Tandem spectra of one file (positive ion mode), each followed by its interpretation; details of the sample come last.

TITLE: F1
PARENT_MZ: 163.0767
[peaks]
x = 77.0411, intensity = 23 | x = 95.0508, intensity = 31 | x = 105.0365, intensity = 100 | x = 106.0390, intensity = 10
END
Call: Ion formula C10H11O2+; adduct and structure open. Much of the strong signal is not assigned to this ion. tR 273 s.

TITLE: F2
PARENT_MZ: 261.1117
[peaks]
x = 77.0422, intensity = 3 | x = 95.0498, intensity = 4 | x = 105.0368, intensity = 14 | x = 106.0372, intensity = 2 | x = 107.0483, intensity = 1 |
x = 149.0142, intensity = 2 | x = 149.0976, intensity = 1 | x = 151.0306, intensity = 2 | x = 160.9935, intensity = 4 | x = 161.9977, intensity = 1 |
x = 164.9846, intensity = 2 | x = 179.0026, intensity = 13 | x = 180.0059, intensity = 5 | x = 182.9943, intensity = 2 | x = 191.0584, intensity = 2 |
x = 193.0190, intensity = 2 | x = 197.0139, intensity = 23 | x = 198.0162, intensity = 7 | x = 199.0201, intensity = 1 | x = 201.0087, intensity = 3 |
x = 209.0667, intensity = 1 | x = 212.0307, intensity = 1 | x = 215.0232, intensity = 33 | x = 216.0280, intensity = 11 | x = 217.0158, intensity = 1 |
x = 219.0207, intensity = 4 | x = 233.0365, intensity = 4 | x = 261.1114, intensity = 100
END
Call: Best ion formula, uncertain: C13H18NaO4+. This ion alone may not settle the call. tR 273 s.

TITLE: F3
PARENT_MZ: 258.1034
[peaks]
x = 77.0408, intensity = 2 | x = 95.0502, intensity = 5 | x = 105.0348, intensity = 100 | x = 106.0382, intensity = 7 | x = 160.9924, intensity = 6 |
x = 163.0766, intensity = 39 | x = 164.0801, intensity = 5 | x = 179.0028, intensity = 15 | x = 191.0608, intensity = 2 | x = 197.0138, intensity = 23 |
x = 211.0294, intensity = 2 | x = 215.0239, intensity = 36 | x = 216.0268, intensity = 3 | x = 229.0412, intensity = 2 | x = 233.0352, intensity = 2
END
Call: Probably not a sample metabolite as such: calcium adduct ion, CaC10H20NO4+. Confidence 0.52. tR 273 s.

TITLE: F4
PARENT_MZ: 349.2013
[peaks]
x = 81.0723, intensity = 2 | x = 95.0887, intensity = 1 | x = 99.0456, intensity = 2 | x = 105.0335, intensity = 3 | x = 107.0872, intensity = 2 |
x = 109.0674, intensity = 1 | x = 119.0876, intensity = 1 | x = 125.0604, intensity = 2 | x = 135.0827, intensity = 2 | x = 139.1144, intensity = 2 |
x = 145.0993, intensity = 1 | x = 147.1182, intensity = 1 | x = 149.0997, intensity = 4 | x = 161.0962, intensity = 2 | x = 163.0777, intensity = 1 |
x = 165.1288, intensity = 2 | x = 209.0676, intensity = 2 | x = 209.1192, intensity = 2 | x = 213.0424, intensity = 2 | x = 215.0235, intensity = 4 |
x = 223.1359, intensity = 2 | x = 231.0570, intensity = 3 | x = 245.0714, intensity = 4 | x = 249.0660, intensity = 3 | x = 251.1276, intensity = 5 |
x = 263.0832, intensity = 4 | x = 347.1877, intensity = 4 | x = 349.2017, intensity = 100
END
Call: Best ion formula, uncertain: C20H29O5+. tR 275 s.

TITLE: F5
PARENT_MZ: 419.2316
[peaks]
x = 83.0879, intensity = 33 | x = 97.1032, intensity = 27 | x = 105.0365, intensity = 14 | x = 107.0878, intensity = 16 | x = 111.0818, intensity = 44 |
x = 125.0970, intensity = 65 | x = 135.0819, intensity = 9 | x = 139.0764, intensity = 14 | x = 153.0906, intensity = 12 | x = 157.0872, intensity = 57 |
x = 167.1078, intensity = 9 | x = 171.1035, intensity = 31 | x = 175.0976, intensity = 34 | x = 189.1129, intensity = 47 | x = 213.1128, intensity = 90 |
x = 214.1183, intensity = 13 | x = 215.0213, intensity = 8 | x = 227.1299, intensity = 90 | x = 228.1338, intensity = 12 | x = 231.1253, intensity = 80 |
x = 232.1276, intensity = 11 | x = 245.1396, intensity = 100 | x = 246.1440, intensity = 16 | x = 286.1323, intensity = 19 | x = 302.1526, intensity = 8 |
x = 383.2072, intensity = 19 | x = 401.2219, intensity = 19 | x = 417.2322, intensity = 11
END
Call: Best ion formula, uncertain: C20H35O9+. tR 275 s.
Assigned peaks: 83.0879 = C6H11+; 97.1032 = C7H13+; 107.0878 = C8H11+; 111.0818 = C7H11O+; 125.0970 = C8H13O+; 135.0819 = C9H11O+; 139.0764 = C8H11O2+; 153.0906 = C9H13O2+; 157.0872 = C8H13O3+; 167.1078 = C10H15O2+; 171.1035 = C9H15O3+; 175.0976 = C8H15O4+; 189.1129 = C9H17O4+; 213.1128 = C11H17O4+; 215.0213 = C8H7O7+; 227.1299 = C12H19O4+; 231.1253 = C11H19O5+; 245.1396 = C12H21O5+; 383.2072 = C20H31O7+; 401.2219 = C20H33O8+

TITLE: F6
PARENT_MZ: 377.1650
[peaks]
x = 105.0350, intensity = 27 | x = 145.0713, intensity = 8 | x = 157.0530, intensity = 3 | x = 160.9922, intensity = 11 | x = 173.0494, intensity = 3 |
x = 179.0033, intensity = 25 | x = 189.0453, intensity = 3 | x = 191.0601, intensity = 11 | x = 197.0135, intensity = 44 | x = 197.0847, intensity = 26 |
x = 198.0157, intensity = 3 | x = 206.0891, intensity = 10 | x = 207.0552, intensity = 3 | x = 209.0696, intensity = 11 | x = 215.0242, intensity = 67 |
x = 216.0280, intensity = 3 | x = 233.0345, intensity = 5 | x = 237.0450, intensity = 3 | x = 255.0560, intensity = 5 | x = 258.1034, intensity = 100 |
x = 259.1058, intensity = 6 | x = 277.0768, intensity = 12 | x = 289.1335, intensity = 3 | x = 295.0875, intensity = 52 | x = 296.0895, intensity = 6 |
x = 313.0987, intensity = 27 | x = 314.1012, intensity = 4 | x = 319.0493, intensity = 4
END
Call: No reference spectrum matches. Tentative formulas, best first: C18H25N4O3S+, score 0.15. tR 278 s.

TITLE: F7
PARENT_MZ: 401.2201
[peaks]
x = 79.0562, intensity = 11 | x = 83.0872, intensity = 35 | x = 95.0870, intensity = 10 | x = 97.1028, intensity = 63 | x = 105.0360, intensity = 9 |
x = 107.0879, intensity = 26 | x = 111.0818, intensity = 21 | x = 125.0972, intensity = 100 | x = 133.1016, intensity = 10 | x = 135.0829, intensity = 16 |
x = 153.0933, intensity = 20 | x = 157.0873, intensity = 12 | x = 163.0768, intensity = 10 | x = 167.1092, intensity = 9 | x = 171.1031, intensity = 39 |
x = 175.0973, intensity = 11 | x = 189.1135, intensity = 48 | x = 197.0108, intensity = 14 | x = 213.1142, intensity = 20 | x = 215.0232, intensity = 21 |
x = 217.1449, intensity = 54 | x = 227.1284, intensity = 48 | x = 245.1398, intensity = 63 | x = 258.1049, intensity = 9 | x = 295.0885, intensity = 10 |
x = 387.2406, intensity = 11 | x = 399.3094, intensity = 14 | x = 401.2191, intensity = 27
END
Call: Best ion formula, uncertain: C20H33O8+. Confidence 0.78. tR 279 s.
Assigned peaks: 79.0562 = C6H7+; 83.0872 = C6H11+; 95.0870 = C7H11+; 97.1028 = C7H13+; 105.0360 = C7H5O+; 107.0879 = C8H11+; 111.0818 = C7H11O+; 125.0972 = C8H13O+; 133.1016 = C10H13+; 135.0829 = C9H11O+; 153.0933 = C9H13O2+; 157.0873 = C8H13O3+; 163.0768 = C10H11O2+; 167.1092 = C10H15O2+; 171.1031 = C9H15O3+; 175.0973 = C8H15O4+; 189.1135 = C9H17O4+; 197.0108 = C8H5O6+; 213.1142 = C11H17O4+; 217.1449 = C11H21O4+; 227.1284 = C12H19O4+; 245.1398 = C12H21O5+; 401.2191 = C20H33O8+ (precursor)

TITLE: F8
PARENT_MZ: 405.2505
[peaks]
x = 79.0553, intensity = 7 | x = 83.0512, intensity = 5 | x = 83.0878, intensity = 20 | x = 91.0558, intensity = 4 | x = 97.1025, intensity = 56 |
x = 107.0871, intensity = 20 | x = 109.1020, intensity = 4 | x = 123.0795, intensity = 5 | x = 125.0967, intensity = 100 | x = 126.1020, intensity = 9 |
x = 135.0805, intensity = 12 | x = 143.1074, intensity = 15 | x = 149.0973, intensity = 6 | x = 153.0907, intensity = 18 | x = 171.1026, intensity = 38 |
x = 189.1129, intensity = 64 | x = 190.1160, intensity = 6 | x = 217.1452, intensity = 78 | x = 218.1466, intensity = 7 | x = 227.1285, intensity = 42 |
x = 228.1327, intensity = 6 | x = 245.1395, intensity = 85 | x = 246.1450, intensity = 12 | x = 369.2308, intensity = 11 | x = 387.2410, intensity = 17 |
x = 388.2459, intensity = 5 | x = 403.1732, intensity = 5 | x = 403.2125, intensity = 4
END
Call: Best ion formula, uncertain: C20H37O8+. tR 279 s.
Assigned peaks: 79.0553 = C6H7+; 83.0512 = C5H7O+; 83.0878 = C6H11+; 91.0558 = C7H7+; 97.1025 = C7H13+; 107.0871 = C8H11+; 109.1020 = C8H13+; 123.0795 = C8H11O+; 125.0967 = C8H13O+; 135.0805 = C9H11O+; 143.1074 = C8H15O2+; 149.0973 = C10H13O+; 153.0907 = C9H13O2+; 171.1026 = C9H15O3+; 189.1129 = C9H17O4+; 217.1452 = C11H21O4+; 227.1285 = C12H19O4+; 245.1395 = C12H21O5+; 369.2308 = C20H33O6+; 387.2410 = C20H35O7+

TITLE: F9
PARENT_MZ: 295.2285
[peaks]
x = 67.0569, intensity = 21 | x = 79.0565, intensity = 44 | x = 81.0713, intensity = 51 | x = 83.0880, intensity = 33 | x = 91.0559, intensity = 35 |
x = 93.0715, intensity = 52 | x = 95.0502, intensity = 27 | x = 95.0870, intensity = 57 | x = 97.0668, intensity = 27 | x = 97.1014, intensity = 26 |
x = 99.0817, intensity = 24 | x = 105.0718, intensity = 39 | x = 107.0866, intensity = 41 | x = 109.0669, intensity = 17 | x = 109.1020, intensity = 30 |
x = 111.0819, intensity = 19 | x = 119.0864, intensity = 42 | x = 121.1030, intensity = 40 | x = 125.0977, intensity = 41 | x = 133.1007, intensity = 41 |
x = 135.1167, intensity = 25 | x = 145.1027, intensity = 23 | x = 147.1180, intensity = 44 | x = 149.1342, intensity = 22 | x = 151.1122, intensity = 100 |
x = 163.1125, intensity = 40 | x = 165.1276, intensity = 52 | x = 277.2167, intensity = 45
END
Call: A weak lead: FA 18:3;O, C18H30O3, [M+H]+. Confidence 0.69. tR 281 s.
Assigned peaks: 79.0565 = C6H7+; 81.0713 = C6H9+; 91.0559 = C7H7+; 93.0715 = C7H9+; 95.0502 = C6H7O+; 95.0870 = C7H11+; 97.0668 = C6H9O+; 97.1014 = C7H13+; 99.0817 = C6H11O+; 105.0718 = C8H9+; 107.0866 = C8H11+; 109.0669 = C7H9O+; 109.1020 = C8H13+; 111.0819 = C7H11O+; 119.0864 = C9H11+; 121.1030 = C9H13+; 125.0977 = C8H13O+; 133.1007 = C10H13+; 135.1167 = C10H15+; 145.1027 = C11H13+; 147.1180 = C11H15+; 149.1342 = C11H17+; 151.1122 = C10H15O+; 163.1125 = C11H15O+; 165.1276 = C11H17O+; 277.2167 = C18H29O2+

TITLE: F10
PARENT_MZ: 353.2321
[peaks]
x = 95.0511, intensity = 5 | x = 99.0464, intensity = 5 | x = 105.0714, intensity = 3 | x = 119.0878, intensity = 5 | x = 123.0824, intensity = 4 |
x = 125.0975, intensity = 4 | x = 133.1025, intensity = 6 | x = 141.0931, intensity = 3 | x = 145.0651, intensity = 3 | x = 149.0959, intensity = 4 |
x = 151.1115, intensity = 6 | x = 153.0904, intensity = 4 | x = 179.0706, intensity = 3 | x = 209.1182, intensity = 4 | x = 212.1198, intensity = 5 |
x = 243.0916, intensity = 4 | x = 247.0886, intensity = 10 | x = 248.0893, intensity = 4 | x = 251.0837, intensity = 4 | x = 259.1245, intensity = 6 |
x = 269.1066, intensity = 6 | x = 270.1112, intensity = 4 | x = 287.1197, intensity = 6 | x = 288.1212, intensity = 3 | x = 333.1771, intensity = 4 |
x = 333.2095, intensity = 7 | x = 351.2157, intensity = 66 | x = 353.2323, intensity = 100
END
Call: Best ion formula, uncertain: C20H33O5+. This scan alone may not settle the call. tR 281 s.

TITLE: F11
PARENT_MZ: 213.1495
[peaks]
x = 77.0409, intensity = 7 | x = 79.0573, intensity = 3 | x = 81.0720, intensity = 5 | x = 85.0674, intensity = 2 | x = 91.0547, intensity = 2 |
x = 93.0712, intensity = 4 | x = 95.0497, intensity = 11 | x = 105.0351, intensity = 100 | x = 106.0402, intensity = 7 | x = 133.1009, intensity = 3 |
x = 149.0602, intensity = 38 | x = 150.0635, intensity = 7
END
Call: Ion formula C12H21O3+; adduct and structure open. This scan alone may not settle the call. Confidence 0.97. tR 283 s.
Assigned peaks: 77.0409 = C6H5+; 81.0720 = C6H9+; 93.0712 = C7H9+; 95.0497 = C6H7O+; 105.0351 = C7H5O+

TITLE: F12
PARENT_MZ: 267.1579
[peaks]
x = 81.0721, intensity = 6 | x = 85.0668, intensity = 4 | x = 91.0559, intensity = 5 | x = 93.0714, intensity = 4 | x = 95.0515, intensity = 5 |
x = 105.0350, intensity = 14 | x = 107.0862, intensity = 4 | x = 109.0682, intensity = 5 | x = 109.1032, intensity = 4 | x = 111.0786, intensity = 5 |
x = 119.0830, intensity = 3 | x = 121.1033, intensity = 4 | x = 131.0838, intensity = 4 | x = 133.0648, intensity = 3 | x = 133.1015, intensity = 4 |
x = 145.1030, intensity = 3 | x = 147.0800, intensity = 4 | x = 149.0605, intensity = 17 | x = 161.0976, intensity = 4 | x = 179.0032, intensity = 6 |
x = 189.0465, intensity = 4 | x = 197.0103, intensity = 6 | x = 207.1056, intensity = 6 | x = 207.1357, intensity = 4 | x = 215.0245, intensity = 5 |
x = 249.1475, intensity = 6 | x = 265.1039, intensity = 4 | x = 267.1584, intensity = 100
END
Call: Best ion formula, uncertain: C15H23O4+. Confidence 0.68. tR 284 s.
Assigned peaks: 81.0721 = C6H9+; 85.0668 = C5H9O+; 91.0559 = C7H7+; 93.0714 = C7H9+; 95.0515 = C6H7O+; 105.0350 = C7H5O+; 107.0862 = C8H11+; 109.1032 = C8H13+; 121.1033 = C9H13+; 133.0648 = C9H9O+; 133.1015 = C10H13+; 145.1030 = C11H13+; 147.0800 = C10H11O+; 149.0605 = C9H9O2+; 161.0976 = C11H13O+; 249.1475 = C15H21O3+; 267.1584 = C15H23O4+ (precursor)

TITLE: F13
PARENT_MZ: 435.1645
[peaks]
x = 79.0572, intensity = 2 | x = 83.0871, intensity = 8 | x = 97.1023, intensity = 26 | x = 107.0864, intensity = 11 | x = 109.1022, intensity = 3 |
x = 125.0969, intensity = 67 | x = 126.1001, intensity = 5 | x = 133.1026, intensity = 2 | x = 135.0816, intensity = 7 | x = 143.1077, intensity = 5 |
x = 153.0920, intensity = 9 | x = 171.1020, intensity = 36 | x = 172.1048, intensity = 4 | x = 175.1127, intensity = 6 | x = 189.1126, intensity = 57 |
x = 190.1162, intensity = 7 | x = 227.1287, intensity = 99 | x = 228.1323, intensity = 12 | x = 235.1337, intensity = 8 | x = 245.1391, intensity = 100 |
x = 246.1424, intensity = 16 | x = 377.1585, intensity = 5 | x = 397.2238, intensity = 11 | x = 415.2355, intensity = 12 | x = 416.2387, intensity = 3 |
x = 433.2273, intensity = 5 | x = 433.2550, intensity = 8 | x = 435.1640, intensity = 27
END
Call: Best ion formula, uncertain: C20H28NaO9+. This scan alone may not settle the call. Confidence 0.74. tR 288 s.
Assigned peaks: 83.0871 = C6H11+; 97.1023 = C7H13+; 107.0864 = C8H11+; 125.0969 = C8H13O+; 135.0816 = C9H11O+; 143.1077 = C8H15O2+; 153.0920 = C9H13O2+; 175.1127 = C12H15O+; 189.1126 = C9H17O4+; 435.1640 = C20H28NaO9+ (precursor)

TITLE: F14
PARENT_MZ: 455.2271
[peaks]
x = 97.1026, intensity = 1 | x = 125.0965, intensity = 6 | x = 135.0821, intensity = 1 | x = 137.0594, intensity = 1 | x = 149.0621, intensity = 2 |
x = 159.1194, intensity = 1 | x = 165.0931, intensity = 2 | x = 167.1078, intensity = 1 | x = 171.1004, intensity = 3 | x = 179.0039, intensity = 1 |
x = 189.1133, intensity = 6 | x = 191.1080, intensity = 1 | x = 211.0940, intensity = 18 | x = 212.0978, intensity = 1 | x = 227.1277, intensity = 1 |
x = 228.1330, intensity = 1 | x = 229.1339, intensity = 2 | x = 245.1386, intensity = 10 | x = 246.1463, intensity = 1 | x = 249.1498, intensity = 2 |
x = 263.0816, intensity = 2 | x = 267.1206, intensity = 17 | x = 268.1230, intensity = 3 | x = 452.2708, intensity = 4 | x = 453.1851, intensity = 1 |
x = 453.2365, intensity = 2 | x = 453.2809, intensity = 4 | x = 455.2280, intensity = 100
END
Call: Best ion formula, uncertain: C21H36NaO9+. tR 290 s.
Assigned peaks: 97.1026 = C7H13+; 125.0965 = C8H13O+; 135.0821 = C9H11O+; 149.0621 = C9H9O2+; 159.1194 = C12H15+; 165.0931 = C10H13O2+; 167.1078 = C10H15O2+; 171.1004 = C7H16NaO3+; 189.1133 = C9H17O4+; 191.1080 = C12H15O2+; 211.0940 = C9H16NaO4+; 267.1206 = C12H20NaO5+; 455.2280 = C21H36NaO9+ (precursor)

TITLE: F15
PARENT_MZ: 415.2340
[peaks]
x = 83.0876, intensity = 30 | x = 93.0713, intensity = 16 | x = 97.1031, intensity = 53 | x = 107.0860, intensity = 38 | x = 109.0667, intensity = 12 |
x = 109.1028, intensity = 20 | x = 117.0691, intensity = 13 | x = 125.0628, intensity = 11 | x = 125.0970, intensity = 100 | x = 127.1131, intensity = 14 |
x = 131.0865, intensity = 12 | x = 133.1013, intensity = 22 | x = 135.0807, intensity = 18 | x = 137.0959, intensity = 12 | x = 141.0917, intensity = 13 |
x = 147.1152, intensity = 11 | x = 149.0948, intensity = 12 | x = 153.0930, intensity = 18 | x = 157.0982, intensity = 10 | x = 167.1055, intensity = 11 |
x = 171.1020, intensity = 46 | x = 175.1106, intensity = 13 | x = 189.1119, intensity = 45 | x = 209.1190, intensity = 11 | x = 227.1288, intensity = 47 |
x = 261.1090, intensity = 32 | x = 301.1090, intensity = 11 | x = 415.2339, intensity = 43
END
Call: Best ion formula, uncertain: C21H35O8+. Confidence 0.67. tR 290 s.
Assigned peaks: 83.0876 = C6H11+; 93.0713 = C7H9+; 97.1031 = C7H13+; 107.0860 = C8H11+; 109.0667 = C7H9O+; 109.1028 = C8H13+; 117.0691 = C9H9+; 125.0970 = C8H13O+; 127.1131 = C8H15O+; 131.0865 = C10H11+; 133.1013 = C10H13+; 135.0807 = C9H11O+; 137.0959 = C9H13O+; 141.0917 = C8H13O2+; 153.0930 = C9H13O2+; 171.1020 = C9H15O3+; 189.1119 = C9H17O4+; 209.1190 = C12H17O3+; 227.1288 = C12H19O4+; 415.2339 = C21H35O8+ (precursor)

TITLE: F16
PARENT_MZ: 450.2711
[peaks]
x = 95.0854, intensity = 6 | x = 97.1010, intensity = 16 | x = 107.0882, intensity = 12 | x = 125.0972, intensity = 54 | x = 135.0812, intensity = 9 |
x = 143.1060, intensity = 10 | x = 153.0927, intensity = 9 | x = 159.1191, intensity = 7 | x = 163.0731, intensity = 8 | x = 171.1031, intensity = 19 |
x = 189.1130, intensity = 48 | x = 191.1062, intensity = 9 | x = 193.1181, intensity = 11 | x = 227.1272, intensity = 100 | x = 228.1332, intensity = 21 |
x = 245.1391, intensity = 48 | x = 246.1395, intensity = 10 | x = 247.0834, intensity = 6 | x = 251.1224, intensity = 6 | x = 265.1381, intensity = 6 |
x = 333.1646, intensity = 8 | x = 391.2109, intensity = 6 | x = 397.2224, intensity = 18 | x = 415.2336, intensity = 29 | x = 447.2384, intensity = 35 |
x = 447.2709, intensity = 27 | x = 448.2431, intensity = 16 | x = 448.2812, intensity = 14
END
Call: Best ion formula, uncertain: C21H40NO9+. tR 294 s.
Assigned peaks: 95.0854 = C7H11+; 97.1010 = C7H13+; 125.0972 = C8H13O+; 135.0812 = C9H11O+; 143.1060 = C8H15O2+; 153.0927 = C9H13O2+; 159.1191 = C12H15+; 171.1031 = C9H15O3+; 189.1130 = C9H17O4+; 191.1062 = C12H15O2+; 227.1272 = C12H19O4+; 245.1391 = C12H21O5+; 247.0834 = C10H15O7+; 397.2224 = C21H33O7+; 415.2336 = C21H35O8+

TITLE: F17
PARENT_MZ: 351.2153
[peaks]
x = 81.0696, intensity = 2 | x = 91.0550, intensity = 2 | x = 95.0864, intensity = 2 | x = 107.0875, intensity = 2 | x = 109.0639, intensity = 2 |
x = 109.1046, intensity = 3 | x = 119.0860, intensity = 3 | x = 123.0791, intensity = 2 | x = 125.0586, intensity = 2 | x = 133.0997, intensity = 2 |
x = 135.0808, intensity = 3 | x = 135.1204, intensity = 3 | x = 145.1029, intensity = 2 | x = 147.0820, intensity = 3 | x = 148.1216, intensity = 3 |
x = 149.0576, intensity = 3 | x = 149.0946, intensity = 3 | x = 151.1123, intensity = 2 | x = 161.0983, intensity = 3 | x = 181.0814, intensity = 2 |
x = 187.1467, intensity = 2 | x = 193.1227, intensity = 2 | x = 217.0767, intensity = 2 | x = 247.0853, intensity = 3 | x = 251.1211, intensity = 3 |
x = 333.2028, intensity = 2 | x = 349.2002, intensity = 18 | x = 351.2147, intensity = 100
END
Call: Ion formula C20H31O5+; adduct and structure open. This scan alone may not settle the call. tR 296 s.

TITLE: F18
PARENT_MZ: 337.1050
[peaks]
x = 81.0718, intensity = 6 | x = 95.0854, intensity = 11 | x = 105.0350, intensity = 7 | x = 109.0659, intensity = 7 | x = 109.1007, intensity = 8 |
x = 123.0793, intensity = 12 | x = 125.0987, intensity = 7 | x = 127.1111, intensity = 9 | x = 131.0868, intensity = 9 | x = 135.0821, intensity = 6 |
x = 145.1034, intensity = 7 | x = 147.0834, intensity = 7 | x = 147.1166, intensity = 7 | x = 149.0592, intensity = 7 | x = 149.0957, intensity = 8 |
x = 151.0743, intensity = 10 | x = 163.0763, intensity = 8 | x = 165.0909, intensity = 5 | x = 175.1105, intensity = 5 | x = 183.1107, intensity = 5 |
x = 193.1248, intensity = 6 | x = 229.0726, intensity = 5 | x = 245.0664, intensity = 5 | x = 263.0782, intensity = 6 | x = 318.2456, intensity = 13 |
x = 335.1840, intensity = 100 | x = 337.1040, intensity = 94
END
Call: Best ion formula, uncertain: C18H18NaO5+. tR 297 s.

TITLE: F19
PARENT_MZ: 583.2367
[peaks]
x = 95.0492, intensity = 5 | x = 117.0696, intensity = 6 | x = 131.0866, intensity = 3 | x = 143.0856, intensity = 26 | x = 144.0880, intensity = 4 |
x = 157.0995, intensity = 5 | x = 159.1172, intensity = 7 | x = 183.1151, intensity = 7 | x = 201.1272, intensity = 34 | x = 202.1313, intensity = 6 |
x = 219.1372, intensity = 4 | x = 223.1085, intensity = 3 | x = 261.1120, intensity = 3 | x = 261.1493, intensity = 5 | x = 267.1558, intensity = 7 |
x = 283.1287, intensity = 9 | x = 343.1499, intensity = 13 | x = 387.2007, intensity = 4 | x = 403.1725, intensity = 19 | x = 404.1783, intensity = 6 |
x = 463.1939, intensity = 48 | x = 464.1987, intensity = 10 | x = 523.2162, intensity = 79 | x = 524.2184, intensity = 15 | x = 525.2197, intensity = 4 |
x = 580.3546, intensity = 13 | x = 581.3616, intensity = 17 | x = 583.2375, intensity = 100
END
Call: Best ion formula, uncertain: C26H40NaO13+. Confidence 0.58. tR 302 s.
Assigned peaks: 95.0492 = C6H7O+; 131.0866 = C10H11+; 223.1085 = C14H16NaO+; 267.1558 = C13H24NaO4+; 283.1287 = C16H20NaO3+; 343.1499 = C18H24NaO5+; 403.1725 = C20H28NaO7+; 523.2162 = C24H36NaO11+; 583.2375 = C26H40NaO13+ (precursor)

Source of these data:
Organism: Homo sapiens
Mass spectrometer: maXis
Preparation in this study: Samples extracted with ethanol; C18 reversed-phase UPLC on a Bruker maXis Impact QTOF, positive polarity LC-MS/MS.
Material: oral cavity swab
Clinical group: healthy late preterm infant
Method: C18 RP-UPLC maXis Impact positive mode
